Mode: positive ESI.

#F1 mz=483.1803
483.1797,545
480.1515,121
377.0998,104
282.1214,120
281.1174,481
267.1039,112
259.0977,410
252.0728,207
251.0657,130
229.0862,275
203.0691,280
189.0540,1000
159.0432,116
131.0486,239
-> C30H27O6+; most likely C30H26O6 as [M+H]+. No structure assigned. (p = 0.80). Observed at 356 s.
Peak formulas, by exact mass: 483.1797 C30H27O6+ precursor; 377.0998 C22H17O6+; 281.1174 C18H17O3+; 229.0862 C14H13O3+; 203.0691 C12H11O3+; 189.0540 C11H9O3+; 159.0432 C10H7O2+; 131.0486 C9H7O+

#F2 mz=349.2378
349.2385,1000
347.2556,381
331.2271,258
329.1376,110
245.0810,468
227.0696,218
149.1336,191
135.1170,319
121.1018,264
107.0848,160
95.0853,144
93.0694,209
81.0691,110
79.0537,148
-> Best ion formula, uncertain: C21H33O4+. This scan alone may not settle the call. (p = 0.90). Observed at 357 s.
Peak formulas, by exact mass: 349.2385 C21H33O4+ precursor; 331.2271 C21H31O3+; 135.1170 C10H15+; 121.1018 C9H13+; 107.0848 C8H11+; 95.0853 C7H11+; 93.0694 C7H9+; 81.0691 C6H9+; 79.0537 C6H7+
Candidates for C21H32O4 [M+H]+, with the chance of each: Alfadolone, CC12CC(=O)C3C(CCC4CC(O)CCC43C)C1CCC2C(=O)CO 0.47; something else 0.53

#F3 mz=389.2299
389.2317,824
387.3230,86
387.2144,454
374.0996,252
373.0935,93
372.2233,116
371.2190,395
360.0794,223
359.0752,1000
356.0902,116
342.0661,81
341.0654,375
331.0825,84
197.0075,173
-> Best ion formula, uncertain: C21H34NaO5+. Observed at 357 s.

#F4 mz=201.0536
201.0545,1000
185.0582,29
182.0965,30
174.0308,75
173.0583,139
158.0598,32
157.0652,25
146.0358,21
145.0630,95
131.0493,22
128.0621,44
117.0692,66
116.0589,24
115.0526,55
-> Best ion formula, uncertain: C12H9O3+. May be an in-source fragment. Observed at 364 s.

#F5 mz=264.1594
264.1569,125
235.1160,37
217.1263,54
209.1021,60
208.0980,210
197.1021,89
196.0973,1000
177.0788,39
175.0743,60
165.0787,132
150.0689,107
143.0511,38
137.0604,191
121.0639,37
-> The ion is C15H22NO3+. This scan alone may not settle the call. (p = 0.97). Observed at 383 s.
Peak formulas, by exact mass: 264.1569 C15H22NO3+ precursor; 196.0973 C10H14NO3+; 175.0743 C11H11O2+; 165.0787 C9H11NO2+•; 137.0604 C8H9O2+

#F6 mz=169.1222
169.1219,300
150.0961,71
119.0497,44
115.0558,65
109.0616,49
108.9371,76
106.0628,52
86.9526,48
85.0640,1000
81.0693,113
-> The ion is C10H17O2+. This scan alone may not settle the call. (p = 0.97). Observed at 386 s.
Peak formulas, by exact mass: 169.1219 C10H17O2+ precursor; 85.0640 C5H9O+; 81.0693 C6H9+

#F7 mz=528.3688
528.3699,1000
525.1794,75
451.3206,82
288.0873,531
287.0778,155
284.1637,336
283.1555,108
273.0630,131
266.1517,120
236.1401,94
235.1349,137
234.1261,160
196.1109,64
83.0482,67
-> Best ion formula, uncertain: C32H50NO5+. This scan alone may not settle the call. (p = 0.79). Observed at 386 s.
Peak formulas, by exact mass: 528.3699 C32H50NO5+ precursor; 451.3206 C30H43O3+; 288.0873 C15H14NO5+; 284.1637 C18H22NO2+; 283.1555 C18H21NO2+•; 266.1517 C15H22O4+•; 236.1401 C14H20O3+•; 235.1349 C17H17N+•; 234.1261 C17H16N+; 196.1109 C14H14N+; 83.0482 C5H7O+

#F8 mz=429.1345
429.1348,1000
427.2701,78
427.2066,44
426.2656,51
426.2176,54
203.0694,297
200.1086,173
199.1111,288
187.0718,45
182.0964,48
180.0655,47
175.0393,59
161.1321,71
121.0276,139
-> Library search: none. No formula scored well. Fragments with one fitting formula: 161.1321 C12H17+. Observed at 386 s.

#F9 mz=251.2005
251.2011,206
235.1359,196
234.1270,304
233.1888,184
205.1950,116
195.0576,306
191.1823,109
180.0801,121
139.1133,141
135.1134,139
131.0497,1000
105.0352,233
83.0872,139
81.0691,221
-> The ion is C16H27O2+. Observed at 406 s.

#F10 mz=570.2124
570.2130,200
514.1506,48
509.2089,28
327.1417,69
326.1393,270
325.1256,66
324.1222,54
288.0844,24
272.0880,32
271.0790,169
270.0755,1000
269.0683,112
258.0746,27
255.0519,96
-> C31H34F2NO5S+; most likely C31H33F2NO5S as [M+H]+. No structure assigned. (p = 0.75). Observed at 413 s.
Peak formulas, by exact mass: 570.2130 C31H34F2NO5S+ precursor; 514.1506 C27H26F2NO5S+
Candidates for C31H33F2NO5S [M+H]+, with the chance of each: CCOC(=O)Cc1ccc(C)cc1OCc1cc(-c2ccnc(CCS(=O)C(C)(C)C)c2F)c2occc2c1F 0.38; something else 0.62

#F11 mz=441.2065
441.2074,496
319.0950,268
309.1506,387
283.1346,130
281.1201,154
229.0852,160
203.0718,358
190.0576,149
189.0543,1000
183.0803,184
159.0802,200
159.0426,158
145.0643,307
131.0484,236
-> Reads as calcium adduct ion (CaC17H39NO7S+). (p = 0.61). Observed at 422 s.

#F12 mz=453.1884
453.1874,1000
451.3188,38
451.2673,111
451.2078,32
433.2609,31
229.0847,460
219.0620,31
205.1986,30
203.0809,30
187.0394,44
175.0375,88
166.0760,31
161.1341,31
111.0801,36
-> Best ion formula, uncertain: C24H30NaO7+. (p = 0.77). Observed at 424 s.
Peak formulas, by exact mass: 453.1874 C24H30NaO7+ precursor; 229.0847 C14H13O3+; 219.0620 C10H12NaO4+; 187.0394 C11H7O3+; 111.0801 C7H11O+

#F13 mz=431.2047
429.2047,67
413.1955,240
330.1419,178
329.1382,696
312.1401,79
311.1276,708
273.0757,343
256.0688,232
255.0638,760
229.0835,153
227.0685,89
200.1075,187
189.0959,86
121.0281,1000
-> C24H31O7+; most likely C24H30O7 as [M+H]+. No structure assigned. (p = 0.84). Observed at 425 s.
Peak formulas, by exact mass: 413.1955 C24H29O6+; 329.1382 C19H21O5+; 311.1276 C19H19O4+; 273.0757 C15H13O5+; 255.0638 C15H11O4+; 121.0281 C7H5O2+

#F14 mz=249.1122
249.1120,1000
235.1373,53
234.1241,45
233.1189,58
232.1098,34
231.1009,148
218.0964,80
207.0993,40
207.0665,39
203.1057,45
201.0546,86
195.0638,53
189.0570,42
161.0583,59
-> The ion is C14H17O4+. Observed at 425 s.

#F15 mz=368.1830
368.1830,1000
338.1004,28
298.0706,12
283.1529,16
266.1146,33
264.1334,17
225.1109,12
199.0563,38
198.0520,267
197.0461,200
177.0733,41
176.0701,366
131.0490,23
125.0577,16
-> C20H27NNaO4+; most likely C20H27NO4 as [M+Na]+. No structure assigned. (p = 0.76). Observed at 426 s.
Peak formulas, by exact mass: 368.1830 C20H27NNaO4+ precursor; 266.1146 C15H17NNaO2+; 198.0520 C10H9NNaO2+; 197.0461 C12H7NO2+•; 176.0701 C10H10NO2+; 131.0490 C9H7O+; 125.0577 C5H10NaO2+

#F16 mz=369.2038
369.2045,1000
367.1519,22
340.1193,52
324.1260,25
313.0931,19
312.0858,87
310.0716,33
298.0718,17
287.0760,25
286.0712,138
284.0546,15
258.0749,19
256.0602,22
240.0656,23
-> The ion is C21H30NaO4+. Another ion of the same compound would help confirm this. Observed at 433 s.

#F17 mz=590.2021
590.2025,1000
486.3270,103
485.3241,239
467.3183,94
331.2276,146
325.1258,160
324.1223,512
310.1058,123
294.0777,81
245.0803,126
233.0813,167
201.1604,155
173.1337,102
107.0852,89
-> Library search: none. No formula scored well. Fragments with one fitting formula: 107.0852 C8H11+. Observed at 440 s.

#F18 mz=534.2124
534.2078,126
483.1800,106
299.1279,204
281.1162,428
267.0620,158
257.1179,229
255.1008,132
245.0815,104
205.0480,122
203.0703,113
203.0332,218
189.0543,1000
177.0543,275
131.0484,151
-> C30H32NO8+; most likely C30H28O8 as [M+NH4]+. No structure assigned. Another ion of the same compound would help confirm this. (p = 0.79). Observed at 444 s.
Peak formulas, by exact mass: 534.2078 C30H32NO8+ precursor; 299.1279 C18H19O4+; 281.1162 C18H17O3+; 257.1179 C16H17O3+; 255.1008 C16H15O3+; 203.0703 C12H11O3+; 203.0332 C11H7O4+; 189.0543 C11H9O3+; 177.0543 C10H9O3+; 131.0484 C9H7O+

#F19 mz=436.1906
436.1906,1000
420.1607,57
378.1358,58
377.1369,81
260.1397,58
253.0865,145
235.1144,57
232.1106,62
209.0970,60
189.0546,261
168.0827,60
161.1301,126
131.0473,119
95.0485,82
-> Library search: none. No formula scored well. Observed at 445 s.

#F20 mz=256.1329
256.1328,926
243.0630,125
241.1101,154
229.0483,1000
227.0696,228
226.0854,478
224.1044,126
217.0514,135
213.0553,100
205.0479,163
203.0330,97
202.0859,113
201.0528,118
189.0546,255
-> Reads as calcium adduct ion (CaC10H22N3O2+). (p = 0.67). Observed at 446 s.

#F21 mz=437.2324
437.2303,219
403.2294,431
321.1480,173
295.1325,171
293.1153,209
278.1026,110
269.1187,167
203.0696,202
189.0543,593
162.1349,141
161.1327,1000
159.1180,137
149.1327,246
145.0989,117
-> Best ion formula, uncertain: C27H33O5+. This scan alone may not settle the call. (p = 0.81). Observed at 453 s.
Peak formulas, by exact mass: 437.2303 C27H33O5+ precursor; 321.1480 C21H21O3+; 295.1325 C19H19O3+; 293.1153 C19H17O3+; 203.0696 C12H11O3+; 189.0543 C11H9O3+; 161.1327 C12H17+; 149.1327 C11H17+

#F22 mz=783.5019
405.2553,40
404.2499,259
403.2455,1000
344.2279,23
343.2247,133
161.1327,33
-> Best ion formula, uncertain: C44H72NaO10+. (p = 0.85). Observed at 454 s.

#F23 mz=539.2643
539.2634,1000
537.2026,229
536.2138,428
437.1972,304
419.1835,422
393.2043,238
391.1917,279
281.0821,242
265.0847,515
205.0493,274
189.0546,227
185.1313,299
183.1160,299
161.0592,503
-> Best ion formula, uncertain: C31H39O8+. Observed at 456 s.

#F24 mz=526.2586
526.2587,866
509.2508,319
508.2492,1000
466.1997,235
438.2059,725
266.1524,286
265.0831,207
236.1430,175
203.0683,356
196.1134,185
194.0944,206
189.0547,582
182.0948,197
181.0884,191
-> Best ion formula, uncertain: C33H36NO5+. (p = 0.55). Observed at 457 s.
Peak formulas, by exact mass: 526.2587 C33H36NO5+ precursor; 508.2492 C33H34NO4+; 466.1997 C30H28NO4+; 438.2059 C29H28NO3+; 266.1524 C18H20NO+; 236.1430 C17H18N+; 189.0547 C11H9O3+; 181.0884 C13H11N+•

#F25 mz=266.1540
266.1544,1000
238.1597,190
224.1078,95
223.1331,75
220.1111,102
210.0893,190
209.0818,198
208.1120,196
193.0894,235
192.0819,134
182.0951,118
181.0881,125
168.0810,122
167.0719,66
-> C18H20NO+; most likely C18H19NO as [M+H]+. No structure assigned. Observed at 459 s.

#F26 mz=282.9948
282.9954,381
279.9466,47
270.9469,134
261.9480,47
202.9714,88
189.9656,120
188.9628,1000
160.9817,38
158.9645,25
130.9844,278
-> Reads as inorganic or metal-containing ion. (p = 0.80). Observed at 462 s.

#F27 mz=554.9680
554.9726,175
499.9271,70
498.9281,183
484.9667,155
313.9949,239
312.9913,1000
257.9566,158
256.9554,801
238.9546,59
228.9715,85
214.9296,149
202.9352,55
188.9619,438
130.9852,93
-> Reads as inorganic or metal-containing ion. (p = 0.65). Observed at 463 s.

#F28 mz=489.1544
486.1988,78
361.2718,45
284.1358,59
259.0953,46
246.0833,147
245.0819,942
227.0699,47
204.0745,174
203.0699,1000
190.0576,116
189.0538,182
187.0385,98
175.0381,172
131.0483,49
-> Best ion formula, uncertain: C28H25O8+. This scan alone may not settle the call. Observed at 477 s.

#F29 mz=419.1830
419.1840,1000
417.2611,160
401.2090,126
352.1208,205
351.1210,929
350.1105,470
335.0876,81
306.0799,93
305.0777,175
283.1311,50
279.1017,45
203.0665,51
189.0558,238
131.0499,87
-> C24H28NaO5+; most likely C24H28O5 as [M+Na]+. No structure assigned. Observed at 483 s.

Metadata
Organism or sample type: Citrus sinensis
Acquired on: maXis 4G
Preparation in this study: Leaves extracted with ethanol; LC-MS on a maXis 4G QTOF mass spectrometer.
Material: leaf
Method: maXis 4G LC-MS
Extract: ethanol
Data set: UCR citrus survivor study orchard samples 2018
